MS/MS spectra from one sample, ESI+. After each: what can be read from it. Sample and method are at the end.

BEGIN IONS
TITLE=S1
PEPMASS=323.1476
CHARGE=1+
323.1464 999 C17H23O6+ (precursor)
307.1530 227
306.1738 187
306.1376 98
305.1723 96
305.1380 308 C17H21O5+ loss of H2O
289.1787 97
289.1424 198
287.1633 238
287.1276 209 C17H19O4+ loss of 2 H2O
278.1418 108
277.1444 152 C16H21O4+ loss of CH2O2
261.1469 146 C16H21O3+ loss of CH2O3
259.1700 104
259.1329 266 C16H19O3+ loss of CH2O2 + H2O
245.1166 183 C15H17O3+ loss of C2H6O3
243.1384 182 C16H19O2+ loss of CH4O4
231.1380 181 C15H19O2+ loss of C2H4O4
217.1219 97 C14H17O2+
215.1430 98 C15H19O+
203.1069 205 C13H15O2+
201.1265 105 C14H17O+
199.1117 205 C14H15O+
189.1273 197 C13H17O+
187.1112 178 C13H15O+
185.1319 177 C14H17+
171.1172 172 C13H15+
161.0962 112 C11H13O+
159.1168 198 C12H15+
151.0754 179 C9H11O2+
145.1009 109 C11H13+
137.0962 96 C9H13O+
133.1010 110 C10H13+
131.0856 100 C10H11+
119.0854 225 C9H11+
107.0856 180 C8H11+
END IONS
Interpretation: C17H23O6+; most likely C17H22O6 as [M+H]+. No structure assigned. Eluted at 5.8 min.

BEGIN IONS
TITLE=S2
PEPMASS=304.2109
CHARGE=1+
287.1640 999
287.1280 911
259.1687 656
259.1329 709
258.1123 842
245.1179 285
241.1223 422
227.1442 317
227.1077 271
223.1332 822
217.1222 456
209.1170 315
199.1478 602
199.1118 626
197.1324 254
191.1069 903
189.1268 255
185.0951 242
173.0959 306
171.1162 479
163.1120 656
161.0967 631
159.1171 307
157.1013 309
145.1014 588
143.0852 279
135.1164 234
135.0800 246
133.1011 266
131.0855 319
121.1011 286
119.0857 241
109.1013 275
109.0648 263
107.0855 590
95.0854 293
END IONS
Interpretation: Small ions: 159.1171 C12H15+, 157.1013 C12H13+, 145.1014 C11H13+, 143.0852 C11H11+, 135.1164 C10H15+, 133.1011 C10H13+, 131.0855 C10H11+, 121.1011 C9H13+, 119.0857 C9H11+, 109.1013 C8H13+, 107.0855 C8H11+, 95.0854 C7H11+. No formula scored well. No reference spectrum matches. Eluted at 5.8 min.

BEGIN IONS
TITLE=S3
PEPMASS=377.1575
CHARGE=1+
377.1571 999 C20H25O7+ (precursor)
361.1659 116
360.1876 72
360.1480 125
359.1865 131
359.1465 211 C20H23O6+ loss of H2O
341.1763 65
341.1382 55 C20H21O5+ loss of 2 H2O
332.1537 57
331.1538 151 C19H23O5+ loss of CH2O2
315.1585 63 C19H23O4+ loss of CH2O3
313.1800 118
313.1422 190 C19H21O4+ loss of CH2O2 + H2O
285.1485 65 C18H21O3+ loss of C2H4O4
281.1545 51 C19H21O2+ loss of CH4O5
271.1351 49
267.1373 108 C18H19O2+
257.1176 52 C16H17O3+
225.1272 124 C16H17O+
211.1476 97 C16H19+
211.1118 60 C15H15O+
206.1539 370
185.1326 64 C14H17+
169.1015 53 C13H13+
159.1176 100 C12H15+
149.0958 63 C10H13O+
135.0804 49 C9H11O+
133.0648 52 C9H9O+
123.0806 48 C8H11O+
121.1012 53 C9H13+
119.0854 52 C9H11+
109.0649 54 C7H9O+
107.0858 65 C8H11+
105.0699 53 C8H9+
93.0699 54 C7H9+
81.0701 52 C6H9+
END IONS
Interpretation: Ion formula probably C20H25O7+. Eluted at 5.8 min.
Ranked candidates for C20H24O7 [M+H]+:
Ailanthone, C=C1C(O)C2(O)OCC34C(CC5C(C)=CC(=O)C(O)C5(C)C23)OC(=O)CC14: 0.34
Shinjudilactone, CC1=CC(=O)C(O)C2(C)C1CC1OC(=O)CC3C(C)C4(O)C(=O)OCC13C42: 0.04
not listed: 0.62

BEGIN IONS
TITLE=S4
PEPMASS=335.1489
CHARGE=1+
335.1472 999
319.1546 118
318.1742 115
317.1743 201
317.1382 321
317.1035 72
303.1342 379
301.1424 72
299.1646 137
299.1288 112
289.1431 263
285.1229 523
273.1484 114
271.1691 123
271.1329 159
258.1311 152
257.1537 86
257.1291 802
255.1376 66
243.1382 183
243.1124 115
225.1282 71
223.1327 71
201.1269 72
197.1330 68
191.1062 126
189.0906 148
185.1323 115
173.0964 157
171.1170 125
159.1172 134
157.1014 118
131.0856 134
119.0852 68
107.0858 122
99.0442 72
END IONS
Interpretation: C18H23O6+; most likely C18H22O6 as [M+H]+. No structure assigned. Eluted at 5.8 min.

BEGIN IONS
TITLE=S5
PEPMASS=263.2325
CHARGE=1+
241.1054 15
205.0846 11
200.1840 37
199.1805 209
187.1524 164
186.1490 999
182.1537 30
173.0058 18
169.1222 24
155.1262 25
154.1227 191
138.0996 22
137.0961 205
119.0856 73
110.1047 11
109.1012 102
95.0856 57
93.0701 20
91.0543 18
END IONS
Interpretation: Candidate ion formulas, none certain: C13H31N2O3+, score 0.13. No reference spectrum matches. Eluted at 5.8 min.

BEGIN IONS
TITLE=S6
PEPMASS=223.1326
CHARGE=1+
223.1330 903 C13H19O3+ (precursor)
209.0896 216
205.1222 374 C13H17O2+ loss of H2O
199.9965 688
194.9915 159
191.1067 483 C12H15O2+ loss of CH4O
177.9566 142
177.1272 137 C12H17O+ loss of CH2O2
176.9807 854
167.0702 181 C9H11O3+ loss of C4H8
165.0547 468 C9H9O3+ loss of C4H10
164.1151 145
163.1118 999 C11H15O+ loss of C2H4O2
155.9751 206
150.0551 137
149.0961 398 C10H13O+ loss of C3H6O2
149.0791 155
149.0232 141
147.0802 164 C10H11O+ loss of C3H8O2
145.1011 547 C11H13+ loss of C2H6O3
135.1168 252 C10H15+ loss of C3H4O3
135.0806 185 C9H11O+ loss of C4H8O2
131.0856 254 C10H11+ loss of C3H8O3
125.0962 149 C8H13O+ loss of C5H6O2
121.1011 291 C9H13+
121.0649 304 C8H9O+
119.0856 213 C9H11+
113.9638 143
107.0855 442 C8H11+
106.0732 132
105.0699 344 C8H9+
95.0855 129 C7H11+
93.0699 434 C7H9+
91.0543 175 C7H7+
81.0701 138 C6H9+
79.0545 155 C6H7+
END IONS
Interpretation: C13H19O3+; most likely C13H18O3 as [M+H]+. No structure assigned. Eluted at 5.8 min.

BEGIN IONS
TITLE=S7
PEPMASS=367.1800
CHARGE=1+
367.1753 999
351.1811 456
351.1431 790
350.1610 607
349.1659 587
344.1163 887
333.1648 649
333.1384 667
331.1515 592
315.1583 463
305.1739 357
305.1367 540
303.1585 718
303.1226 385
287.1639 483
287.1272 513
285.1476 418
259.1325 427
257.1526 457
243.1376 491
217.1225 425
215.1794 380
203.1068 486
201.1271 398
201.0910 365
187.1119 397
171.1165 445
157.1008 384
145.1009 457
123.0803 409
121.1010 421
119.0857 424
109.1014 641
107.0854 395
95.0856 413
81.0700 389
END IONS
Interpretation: Likely metal adduct ion. Eluted at 5.8 min.

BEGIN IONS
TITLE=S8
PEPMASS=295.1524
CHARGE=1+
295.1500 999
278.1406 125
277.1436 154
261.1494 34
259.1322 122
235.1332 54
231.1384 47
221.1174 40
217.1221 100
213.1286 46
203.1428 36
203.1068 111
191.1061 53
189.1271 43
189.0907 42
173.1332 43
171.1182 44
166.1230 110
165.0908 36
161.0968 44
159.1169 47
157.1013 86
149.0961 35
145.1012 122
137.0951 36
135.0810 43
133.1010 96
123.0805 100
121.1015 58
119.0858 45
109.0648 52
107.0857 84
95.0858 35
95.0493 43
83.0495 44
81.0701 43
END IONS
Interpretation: Mass differences fit H2O to 277.1436, 2 H2O to 259.1322, C2H4O2 to 235.1332, C6H10O5 to 133.1010. Small ions: 159.1169 C12H15+, 157.1013 C12H13+, 145.1012 C11H13+, 133.1010 C10H13+, 121.1015 C9H13+, 119.0858 C9H11+, 107.0857 C8H11+, 95.0858 C7H11+, 81.0701 C6H9+. No formula scored well. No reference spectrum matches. Eluted at 5.8 min.

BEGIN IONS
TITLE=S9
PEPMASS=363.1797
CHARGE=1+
363.1791 999 C20H27O6+ (precursor)
347.1486 143 C19H23O6+ loss of CH4
346.1720 187
345.1702 247 C20H25O5+ loss of H2O
345.1332 149
341.1329 95
327.1583 118 C20H23O4+ loss of 2 H2O
318.1711 61
317.1740 58 C19H25O4+ loss of CH2O2
317.1385 124 C18H21O5+ loss of C2H6O
303.1573 93 C18H23O4+ loss of C2H4O2
299.1637 215 C19H23O3+ loss of CH2O2 + H2O
299.1270 105 C18H19O4+ loss of C2H8O2
271.1314 92 C17H19O3+ loss of C3H8O3
257.1528 59 C17H21O2+
255.1380 62 C17H19O2+
253.1219 58 C17H17O2+
241.1225 60 C16H17O2+
239.1429 97 C17H19O+
229.1227 96 C15H17O2+
213.1276 57 C15H17O+
197.1327 93 C15H17+
183.1171 86 C14H15+
171.1169 109 C13H15+
159.1169 111 C12H15+
157.1016 60 C12H13+
151.0754 57 C9H11O2+
149.0234 119 C8H5O3+
145.1017 104 C11H13+
135.0800 90 C9H11O+
133.1016 111 C10H13+
119.0853 95 C9H11+
109.0648 106 C7H9O+
105.0701 102 C8H9+
95.0856 62 C7H11+
81.0699 103 C6H9+
END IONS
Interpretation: C20H27O6+; most likely C20H26O6 as [M+H]+. No structure assigned. Eluted at 5.9 min.

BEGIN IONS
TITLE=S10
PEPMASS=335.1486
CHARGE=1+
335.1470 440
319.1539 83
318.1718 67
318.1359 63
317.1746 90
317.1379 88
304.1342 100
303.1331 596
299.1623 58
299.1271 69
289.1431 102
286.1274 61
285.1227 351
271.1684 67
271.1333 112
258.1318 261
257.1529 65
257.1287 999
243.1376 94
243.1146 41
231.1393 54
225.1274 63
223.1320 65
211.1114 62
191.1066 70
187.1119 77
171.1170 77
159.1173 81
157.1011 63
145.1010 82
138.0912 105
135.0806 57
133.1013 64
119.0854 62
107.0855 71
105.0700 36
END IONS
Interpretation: The ion is C18H23O6+. Much of the strong signal is not assigned to this ion. Eluted at 5.9 min.

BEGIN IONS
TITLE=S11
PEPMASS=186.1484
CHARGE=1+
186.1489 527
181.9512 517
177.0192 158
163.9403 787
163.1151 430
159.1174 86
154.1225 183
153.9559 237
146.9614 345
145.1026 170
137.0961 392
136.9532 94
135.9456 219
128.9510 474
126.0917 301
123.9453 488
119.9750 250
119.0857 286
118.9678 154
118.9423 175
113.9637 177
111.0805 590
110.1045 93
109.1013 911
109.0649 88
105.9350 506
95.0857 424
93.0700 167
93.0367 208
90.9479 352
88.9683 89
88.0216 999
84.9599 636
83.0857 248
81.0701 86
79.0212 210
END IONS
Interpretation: C10H20NO2+; most likely C10H19NO2 as [M+H]+. No structure assigned. Much of the strong signal is not assigned to this ion. Eluted at 5.9 min.

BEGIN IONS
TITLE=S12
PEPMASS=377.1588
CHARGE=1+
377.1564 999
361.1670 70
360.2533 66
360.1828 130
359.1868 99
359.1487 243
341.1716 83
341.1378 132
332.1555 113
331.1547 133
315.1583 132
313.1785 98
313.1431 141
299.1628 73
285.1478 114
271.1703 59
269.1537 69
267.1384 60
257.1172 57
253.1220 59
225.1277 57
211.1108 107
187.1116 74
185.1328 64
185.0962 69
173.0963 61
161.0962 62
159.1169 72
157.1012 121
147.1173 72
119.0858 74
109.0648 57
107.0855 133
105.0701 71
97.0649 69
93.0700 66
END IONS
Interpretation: Mass differences fit H2O to 359.1487, 2 H2O to 341.1378, CH2O2 to 331.1547, CH2O2 + H2O to 313.1431. Candidate ion formulas, none certain: C20H25O7+, score 0.88. If right, neutral C20H24O7, [M+H]+. If C20H25O7+: fragment formulas: 359.1487 C20H23O6+, 341.1378 C20H21O5+, 331.1547 C19H23O5+, 315.1583 C19H23O4+, 313.1431 C19H21O4+, 299.1628 C19H23O3+, 285.1478 C18H21O3+, 271.1703 C18H23O2+, 269.1537 C18H21O2+, 267.1384 C18H19O2+, 257.1172 C16H17O3+, 253.1220 C17H17O2+, 225.1277 C16H17O+, 211.1108 C15H15O+, 187.1116 C13H15O+, 185.1328 C14H17+, 185.0962 C13H13O+, 173.0963 C12H13O+, 161.0962 C11H13O+, 159.1169 C12H15+, 157.1012 C12H13+, 147.1173 C11H15+, 119.0858 C9H11+, 109.0648 C7H9O+, 107.0855 C8H11+, 105.0701 C8H9+, 97.0649 C6H9O+, 93.0700 C7H9+. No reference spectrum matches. Eluted at 5.9 min.

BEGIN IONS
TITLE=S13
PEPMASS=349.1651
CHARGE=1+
349.1632 999 C19H25O6+ (precursor)
333.1711 129
333.1335 74 C18H21O6+ loss of CH4
332.1909 115
332.1524 131
331.1905 162
331.1539 360 C19H23O5+ loss of H2O
315.1572 127
313.1428 135 C19H21O4+ loss of 2 H2O
303.1588 249 C18H23O4+ loss of CH2O2
287.1653 152 C18H23O3+ loss of CH2O3
285.1488 165 C18H21O3+ loss of CH2O2 + H2O
271.1326 141 C17H19O3+ loss of C2H6O3
257.1535 208 C17H21O2+ loss of C2H4O4
243.1382 165 C16H19O2+
239.1430 72 C17H19O+
229.1223 150 C15H17O2+
225.1274 131 C16H17O+
215.1071 128 C14H15O2+
199.1118 72 C14H15O+
177.0914 77 C11H13O2+
173.1324 68 C13H17+
173.0961 147 C12H13O+
159.0805 78 C11H11O+
157.1013 158 C12H13+
145.1013 68 C11H13+
143.0854 78 C11H11+
133.1017 113 C10H13+
131.0856 147 C10H11+
123.0802 70 C8H11O+
119.0859 72 C9H11+
109.1012 67 C8H13+
109.0650 145 C7H9O+
105.0701 71 C8H9+
93.0702 68 C7H9+
81.0700 138 C6H9+
END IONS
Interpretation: C19H25O6+; most likely C19H24O6 as [M+H]+. No structure assigned. Eluted at 5.9 min.

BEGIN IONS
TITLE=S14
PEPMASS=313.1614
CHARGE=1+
313.1619 999 C14H26NaO6+ (precursor)
297.1324 32 C13H22NaO6+ loss of CH4
295.1499 12 C14H24NaO5+ loss of H2O
279.1595 17
279.1232 43
261.1117 10
251.1280 18
243.1380 12
237.1112 11
235.1323 15 C14H19O3+ loss of H7NaO3
233.1549 11
233.1170 17
231.1385 12
219.1032 11
217.1219 12 C14H17O2+ loss of H9NaO4
207.1020 9 C12H15O3+
193.0869 11 C11H13O3+
191.1069 11 C12H15O2+
179.1069 13 C11H15O2+
173.1334 9 C13H17+
161.0963 10 C11H13O+
153.0910 10 C9H13O2+
149.0971 11 C10H13O+
145.1015 15 C11H13+
135.0808 18 C9H11O+
133.1014 13 C10H13+
131.0857 11 C10H11+
121.1012 16 C9H13+
119.0856 14 C9H11+
113.0596 10 C6H9O2+
109.0647 18 C7H9O+
107.0854 18 C8H11+
105.0702 12 C8H9+
95.0857 14 C7H11+
95.0490 11 C6H7O+
81.0701 15 C6H9+
END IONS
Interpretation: Ion formula probably C14H26NaO6+. Eluted at 5.9 min.

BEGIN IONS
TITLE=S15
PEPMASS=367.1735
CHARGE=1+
367.1728 999 C19H27O7+ (precursor)
351.1815 339
351.1433 381 C18H23O7+ loss of CH4
350.1646 206
349.1661 251 C19H25O6+ loss of H2O
344.1142 474
333.1696 300
333.1323 270 C18H21O6+ loss of CH6O
332.1566 246
331.1545 236 C19H23O5+ loss of 2 H2O
315.1584 276
305.1742 251 C18H25O4+ loss of CH2O3
305.1379 339 C17H21O5+ loss of C2H6O2
303.1592 433 C18H23O4+ loss of CH2O2 + H2O
287.1641 347 C18H23O3+ loss of CH4O4
287.1268 231 C17H19O4+ loss of C2H8O3
285.1474 260 C18H21O3+ loss of CH6O4
269.1528 201 C18H21O2+ loss of CH6O5
261.1478 240 C16H21O3+
243.1373 256 C16H19O2+
229.1226 229 C15H17O2+
215.1073 208 C14H15O2+
203.1062 240 C13H15O2+
201.1276 187 C14H17O+
187.1110 182 C13H15O+
159.1169 202 C12H15+
157.1011 239 C12H13+
149.0956 185 C10H13O+
145.1013 270 C11H13+
135.1168 203 C10H15+
121.1011 203 C9H13+
109.1013 234 C8H13+
109.0650 181 C7H9O+
107.0854 226 C8H11+
95.0857 226 C7H11+
93.0699 223 C7H9+
END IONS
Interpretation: C19H27O7+; most likely C19H26O7 as [M+H]+. No structure assigned. A better scan would help confirm this. Eluted at 6.0 min.

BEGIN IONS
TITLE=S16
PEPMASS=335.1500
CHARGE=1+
335.1472 999 C18H23O6+ (precursor)
319.1543 151
318.1743 206
318.1377 146
317.1743 254
317.1387 306 C18H21O5+ loss of H2O
303.1331 508
301.1427 84
299.1263 154 C18H19O4+ loss of 2 H2O
289.1769 128
289.1433 208 C17H21O4+ loss of CH2O2
286.1252 165
285.1230 905
273.1483 84 C17H21O3+ loss of CH2O3
271.1693 126
271.1328 200 C17H19O3+ loss of CH2O2 + H2O
257.1296 280
243.1380 158 C16H19O2+ loss of C2H4O4
243.1126 135
217.1226 85 C14H17O2+
187.1120 140 C13H15O+
185.1327 138 C14H17+
157.1011 151 C12H13+
149.0963 228 C10H13O+
135.0804 86 C9H11O+
133.1014 157 C10H13+
131.0857 84 C10H11+
121.1013 129 C9H13+
119.0857 164 C9H11+
109.1015 133 C8H13+
107.0857 132 C8H11+
105.0700 177 C8H9+
99.0805 140 C6H11O+
99.0443 184 C5H7O2+
95.0492 147 C6H7O+
93.0701 142 C7H9+
END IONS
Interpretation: The ion is C18H23O6+. Eluted at 6.0 min.

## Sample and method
Source given for the study: environmental samples
Mass spectrometer: Q Exactive
Study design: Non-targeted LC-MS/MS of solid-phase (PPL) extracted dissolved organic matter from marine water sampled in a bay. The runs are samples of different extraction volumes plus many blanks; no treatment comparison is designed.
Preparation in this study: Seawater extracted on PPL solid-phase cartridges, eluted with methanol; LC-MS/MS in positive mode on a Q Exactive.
Method: positive mode
Material: seawater dissolved organic matter
Extract: PPL solid-phase extraction
Data set: Marine DOM Hawaii K-Bay Survey
Tags: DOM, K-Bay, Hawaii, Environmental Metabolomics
